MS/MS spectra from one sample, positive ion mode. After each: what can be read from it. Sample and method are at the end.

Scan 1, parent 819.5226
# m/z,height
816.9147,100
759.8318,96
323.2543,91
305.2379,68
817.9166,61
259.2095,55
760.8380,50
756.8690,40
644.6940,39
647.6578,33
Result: Best ion formula, uncertain: C44H76NaO12+. This scan alone may not settle the call. Much of the strong signal is not assigned to this ion. Observed at 351 s.

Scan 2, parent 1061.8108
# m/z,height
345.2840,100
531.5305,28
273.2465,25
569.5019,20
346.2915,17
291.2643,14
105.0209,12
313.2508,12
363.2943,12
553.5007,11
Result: Best ion formula, uncertain: C60H117O10S2+. Another ion of the same compound would help confirm this. (p = 0.69). Observed at 362 s.
Peak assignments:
  313.2508 C22H33O+
  273.2465 C16H33O3+

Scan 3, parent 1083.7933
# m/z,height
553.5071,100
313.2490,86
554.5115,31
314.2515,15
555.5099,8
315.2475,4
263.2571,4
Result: Best ion formula, uncertain: C60H116NaO10S2+. Another ion of the same compound would help confirm this. Much of the strong signal is not assigned to this ion. Observed at 361 s.

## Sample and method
Instrument: micrOTOF-Q II
This injection: run type: blank
Data set: Tomato Plant 3D Swabs with controls
